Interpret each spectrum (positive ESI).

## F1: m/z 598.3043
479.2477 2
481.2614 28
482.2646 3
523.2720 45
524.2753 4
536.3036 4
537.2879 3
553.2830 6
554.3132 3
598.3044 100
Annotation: Formula candidates: C30H50NO7P2+, score 0.27. Precursor loses CH3NO to 553.2830, C2H5NO2 to 523.2720. Elutes at 153 s.

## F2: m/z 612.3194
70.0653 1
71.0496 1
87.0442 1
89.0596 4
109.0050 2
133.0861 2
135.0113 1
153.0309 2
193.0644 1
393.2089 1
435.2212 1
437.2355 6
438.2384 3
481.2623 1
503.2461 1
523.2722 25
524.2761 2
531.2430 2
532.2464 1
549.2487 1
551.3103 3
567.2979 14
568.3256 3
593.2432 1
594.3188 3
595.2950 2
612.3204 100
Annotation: Precursor loses CH3NO to 567.2979. Small ions: 89.0596 C4H9O2+. Often a marker: 89.0596 (polyethylene glycol unit); isomers are possible. Elutes at 154 s.

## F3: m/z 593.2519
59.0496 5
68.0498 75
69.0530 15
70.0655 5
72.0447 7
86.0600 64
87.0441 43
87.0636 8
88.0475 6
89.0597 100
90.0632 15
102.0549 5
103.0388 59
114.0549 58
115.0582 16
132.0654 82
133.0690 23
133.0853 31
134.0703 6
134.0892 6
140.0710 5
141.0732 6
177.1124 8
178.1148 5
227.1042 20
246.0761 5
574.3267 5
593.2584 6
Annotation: Formula candidates: C23H42N2NaO14+, score 0.10. Small ions: 140.0710 C7H10NO2+, 132.0654 C5H10NO3+, 114.0549 C5H8NO2+, 103.0388 C4H7O3+, 102.0549 C4H8NO2+, 89.0597 C4H9O2+, 87.0441 C4H7O2+, 86.0600 C4H8NO+, 72.0447 C3H6NO+, 68.0498 C4H6N+. Often a marker: 89.0597 (polyethylene glycol unit); isomers are possible. Elutes at 156 s.

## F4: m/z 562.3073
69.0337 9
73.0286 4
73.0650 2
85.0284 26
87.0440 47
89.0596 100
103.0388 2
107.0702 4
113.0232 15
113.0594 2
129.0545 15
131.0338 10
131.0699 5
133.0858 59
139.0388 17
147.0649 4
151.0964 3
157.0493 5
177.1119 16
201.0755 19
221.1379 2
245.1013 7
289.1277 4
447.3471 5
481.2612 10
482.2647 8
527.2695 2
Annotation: Small ions: 139.0388 C7H7O3+, 131.0699 C6H11O3+, 131.0338 C5H7O4+, 129.0545 C6H9O3+, 113.0232 C5H5O3+, 89.0596 C4H9O2+, 87.0440 C4H7O2+, 85.0284 C4H5O2+, 69.0337 C4H5O+. Often a marker: 89.0596 (polyethylene glycol unit); isomers are possible. Elutes at 154 s.

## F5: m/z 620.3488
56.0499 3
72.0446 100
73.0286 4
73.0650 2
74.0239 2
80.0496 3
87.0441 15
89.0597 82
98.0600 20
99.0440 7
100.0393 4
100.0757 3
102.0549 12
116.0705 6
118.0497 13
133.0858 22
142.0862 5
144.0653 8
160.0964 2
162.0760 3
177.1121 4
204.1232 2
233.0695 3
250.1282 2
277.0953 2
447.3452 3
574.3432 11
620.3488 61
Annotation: Best ion formula, uncertain: C26H54NO15+. Another ion of the same compound would help confirm this. Confidence 0.51. Elutes at 159 s.
Annotated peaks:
- 72.0446 C3H6NO+
- 87.0441 C4H7O2+
- 89.0597 C4H9O2+
- 98.0600 C5H8NO+
- 99.0440 C5H7O2+
- 102.0549 C4H8NO2+
- 116.0705 C5H10NO2+
- 118.0497 C4H8NO3+
- 142.0862 C7H12NO2+
- 144.0653 C6H10NO3+
- 574.3432 C25H52NO13+ (loss of CH2O2)
- 620.3488 C26H54NO15+ precursor

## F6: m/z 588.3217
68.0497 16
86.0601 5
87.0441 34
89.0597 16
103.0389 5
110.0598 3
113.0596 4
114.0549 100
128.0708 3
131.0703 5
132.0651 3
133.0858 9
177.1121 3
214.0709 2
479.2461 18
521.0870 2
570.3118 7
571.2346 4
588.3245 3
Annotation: Small ions: 114.0549 C5H8NO2+, 89.0597 C4H9O2+, 87.0441 C4H7O2+, 68.0497 C4H6N+. Often a marker: 89.0597 (polyethylene glycol unit); isomers are possible. Elutes at 152 s.

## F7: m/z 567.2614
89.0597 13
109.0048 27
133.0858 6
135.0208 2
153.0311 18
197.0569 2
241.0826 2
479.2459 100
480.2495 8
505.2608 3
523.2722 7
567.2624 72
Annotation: Formula candidates: C29H45O7P2+, score 0.24. Small ions: 89.0597 C4H9O2+. Elutes at 153 s.

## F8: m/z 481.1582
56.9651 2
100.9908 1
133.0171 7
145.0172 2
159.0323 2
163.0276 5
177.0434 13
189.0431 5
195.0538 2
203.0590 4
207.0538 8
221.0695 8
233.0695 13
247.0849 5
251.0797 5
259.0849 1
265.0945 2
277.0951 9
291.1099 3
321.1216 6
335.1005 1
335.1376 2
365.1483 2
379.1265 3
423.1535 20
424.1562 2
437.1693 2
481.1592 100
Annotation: Likely metal adduct ion. Confidence 0.63. Elutes at 157 s.

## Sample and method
Source: Homo sapiens
Instrument: Q Exactive
Study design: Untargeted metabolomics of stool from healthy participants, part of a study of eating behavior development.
Sample metadata: clinical group: healthy; method: C18 RP-UHPLC, Q Exactive, positive mode; material: stool; extract: ethanol-water (9:1)
Project: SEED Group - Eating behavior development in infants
